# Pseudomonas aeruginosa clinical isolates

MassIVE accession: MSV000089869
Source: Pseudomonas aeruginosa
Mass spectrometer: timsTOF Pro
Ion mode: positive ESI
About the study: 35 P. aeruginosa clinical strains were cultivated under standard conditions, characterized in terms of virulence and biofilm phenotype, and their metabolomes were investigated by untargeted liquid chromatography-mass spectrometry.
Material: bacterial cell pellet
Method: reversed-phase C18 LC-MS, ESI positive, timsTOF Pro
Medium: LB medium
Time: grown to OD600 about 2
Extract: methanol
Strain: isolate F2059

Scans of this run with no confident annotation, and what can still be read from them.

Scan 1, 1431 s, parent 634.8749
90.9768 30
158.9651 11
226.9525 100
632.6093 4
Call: Likely inorganic or metal-containing ion. Confidence 0.80.

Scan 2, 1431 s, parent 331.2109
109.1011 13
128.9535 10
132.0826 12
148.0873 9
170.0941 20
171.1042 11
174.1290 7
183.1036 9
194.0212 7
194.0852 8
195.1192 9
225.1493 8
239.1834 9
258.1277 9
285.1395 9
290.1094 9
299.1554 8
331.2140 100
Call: Low-mass fragments fit 148.0873 C8H10N3+, 109.1011 C8H13+.

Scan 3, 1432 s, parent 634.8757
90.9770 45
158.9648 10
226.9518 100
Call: Likely inorganic or metal-containing ion. Confidence 0.80.

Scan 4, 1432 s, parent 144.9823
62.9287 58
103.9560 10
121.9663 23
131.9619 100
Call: Likely inorganic or metal-containing ion. Confidence 0.80.

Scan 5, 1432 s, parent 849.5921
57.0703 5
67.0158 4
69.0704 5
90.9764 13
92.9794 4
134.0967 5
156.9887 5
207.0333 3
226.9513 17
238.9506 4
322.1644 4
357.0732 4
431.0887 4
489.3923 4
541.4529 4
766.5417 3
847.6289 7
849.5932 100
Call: Low-mass fragments fit 134.0967 C9H12N+, 69.0704 C5H9+, 57.0703 C4H9+.

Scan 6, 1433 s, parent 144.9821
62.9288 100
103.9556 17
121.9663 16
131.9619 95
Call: Likely inorganic or metal-containing ion. Confidence 0.80.

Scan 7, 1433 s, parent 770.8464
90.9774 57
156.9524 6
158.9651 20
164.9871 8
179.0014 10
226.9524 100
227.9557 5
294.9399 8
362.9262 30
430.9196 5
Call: Likely salt cluster ion: C8H15O23P2Na10+. Confidence 0.74.

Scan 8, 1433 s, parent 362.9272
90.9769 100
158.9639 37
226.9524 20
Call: Likely inorganic or metal-containing ion. Confidence 0.80.

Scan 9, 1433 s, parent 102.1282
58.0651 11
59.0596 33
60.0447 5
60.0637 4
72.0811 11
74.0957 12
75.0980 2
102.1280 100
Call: The ion is C6H16N+.

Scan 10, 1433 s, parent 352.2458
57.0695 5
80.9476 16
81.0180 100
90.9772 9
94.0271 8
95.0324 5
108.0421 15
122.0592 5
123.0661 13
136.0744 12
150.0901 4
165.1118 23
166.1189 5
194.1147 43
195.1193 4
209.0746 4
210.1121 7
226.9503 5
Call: Ion C18H35NNaO4+, likely [M+Na]+ of C18H35NO4; structure open. Confidence 0.74.
Peak formulas, by exact mass: 194.1147 C9H17NNaO2+; 165.1118 C7H17O4+; 136.0744 C6H11NNaO+; 123.0661 C4H11O4+; 122.0592 C7H8NO+; 108.0421 C4H7NNaO+; 94.0271 C3H5NNaO+; 81.0180 CH5O4+; 57.0695 C4H9+
Candidates for C18H35NO4 [M+Na]+, with the chance of each: CCCCCCCCC1OOC(CCCCCCCC(N)=O)O1 (in silico): 19%; other: 81%

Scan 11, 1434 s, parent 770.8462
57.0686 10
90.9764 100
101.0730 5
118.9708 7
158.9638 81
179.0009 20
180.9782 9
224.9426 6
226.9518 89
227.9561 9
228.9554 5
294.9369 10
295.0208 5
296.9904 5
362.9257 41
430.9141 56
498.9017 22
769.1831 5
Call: Likely salt cluster ion: C8H15O23P2Na10+. Confidence 0.74.

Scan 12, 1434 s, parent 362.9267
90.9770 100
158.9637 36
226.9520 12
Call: Likely salt cluster ion: C5H5O10Na6+. Confidence 0.94.

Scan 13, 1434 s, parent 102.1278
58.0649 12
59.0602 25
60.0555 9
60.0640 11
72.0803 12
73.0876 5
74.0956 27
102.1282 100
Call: [M+H]+ of C6H15N, probably Triethylamine, CCN(CC)CC. This scan alone may not settle the call. Confidence 0.76.
Peak formulas, by exact mass: 102.1282 precursor; 74.0956 C4H12N+; 72.0803 C4H10N+; 58.0649 C3H8N+
Candidates for C6H15N [M+H]+, with the chance of each: Triethylamine, CCN(CC)CC: 76%; other: 24%

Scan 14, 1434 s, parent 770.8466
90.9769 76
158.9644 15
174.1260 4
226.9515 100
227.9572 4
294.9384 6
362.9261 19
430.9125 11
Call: Likely salt cluster ion: C8H15O23P2Na10+. Confidence 0.74.

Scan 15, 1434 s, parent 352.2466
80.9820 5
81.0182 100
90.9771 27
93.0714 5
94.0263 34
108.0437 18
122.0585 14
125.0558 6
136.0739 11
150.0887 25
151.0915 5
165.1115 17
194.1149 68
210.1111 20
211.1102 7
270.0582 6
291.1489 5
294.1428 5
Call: Ion C18H35NNaO4+, likely [M+Na]+ of C18H35NO4; structure open. Confidence 0.74.
Peak formulas, by exact mass: 210.1111 C9H17NNaO3+; 194.1149 C9H17NNaO2+; 165.1115 C7H17O4+; 150.0887 C7H13NNaO+; 136.0739 C6H11NNaO+; 122.0585 C5H9NNaO+; 108.0437 C6H6NO+; 94.0263 C3H5NNaO+; 81.0182 CH5O4+
Candidates for C18H35NO4 [M+Na]+, with the chance of each: CCCCCCCCC1OOC(CCCCCCCC(N)=O)O1 (in silico): 19%; other: 81%
